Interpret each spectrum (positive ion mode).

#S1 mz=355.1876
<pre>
355.1888   100 precursor
311.1987   11 C19H28NaO2+ loss of CO2
337.2166   11
337.1807   8
109.1014   6 C8H13+
323.1642   5
95.0855   5 C7H11+
285.0100   5
309.2238   4
159.1172   4 C12H15+
293.1887   4 C19H26NaO+ loss of CH2O3
91.0577   4
119.0859   4 C9H11+
133.1015   4 C10H13+
337.2361   3
161.0964   3 C11H13O+
69.0700   3 C5H9+
161.1328   3 C12H17+
81.0700   3 C6H9+
107.0494   3 C7H7O+
135.1170   3 C10H15+
147.1171   3 C11H15+
337.2549   3
309.1852   3
121.1015   3 C9H13+
341.1769   3
123.1170   3 C9H15+
105.0700   3 C8H9+
73.0468   3
147.0806   3 C10H11O+
62.9819   2
145.1014   2 C11H13+
199.1483   2 C15H19+
57.0702   2 C4H9+
83.0856   2 C6H11+
121.0649   2 C8H9O+
</pre>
Likely formula C20H28O4 ([M+Na]+, ion C20H28NaO4+). Estimated probability 0.90. tR 19.0 min.

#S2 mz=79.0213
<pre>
79.0213   100 precursor
63.9979   64
61.0108   22 C2H5S+ loss of H2O
62.0187   5
62.9901   2
</pre>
Dimethyl sulfoxide, C[S+](C)[O-]; C2H6OS, [M+H]+. No standard was run. Estimated probability 0.90. tR 19.0 min.
Possible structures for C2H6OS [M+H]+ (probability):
Dimethyl sulfoxide, C[S+](C)[O-] (90%)
not listed (10%)

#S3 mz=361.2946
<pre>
73.0649   100 C4H9O+
329.2094   40
95.0856   36 C7H11+
343.2250   33
62.9819   30
109.1013   28 C8H13+
343.1707   28
81.0701   27 C6H9+
121.1013   26 C9H13+
69.0336   23 C4H5O+
343.2623   20
55.0545   20 C4H7+
93.0699   19 C7H9+
123.1169   19 C9H15+
147.1172   18 C11H15+
83.0855   18 C6H11+
159.1168   18 C12H15+
253.1437   18
107.0857   18 C8H11+
325.2163   17
173.1327   17 C13H17+
91.0544   17 C7H7+
269.3034   16
135.1167   16 C10H15+
161.1330   15 C12H17+
69.0699   15 C5H9+
133.1011   15 C10H13+
343.1908   14
119.0858   13 C9H11+
205.1231   12
223.1481   12
227.1803   12
58.0655   12
105.0702   12 C8H9+
149.1325   12 C11H17+
193.1223   11 C12H17O2+
</pre>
Ion formula probably C20H41O5+. Another ion of the same compound would help confirm this. Estimated probability 0.83. tR 19.0 min.

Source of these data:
Mass spectrometer: Q Exactive HF
This injection: method: LC-HRMS Q Exactive HF, positive mode; extract: solid-phase extraction (HLB disk), acetonitrile/water 10:90; material: river surface water; setting: river, Luxembourg monitoring
Data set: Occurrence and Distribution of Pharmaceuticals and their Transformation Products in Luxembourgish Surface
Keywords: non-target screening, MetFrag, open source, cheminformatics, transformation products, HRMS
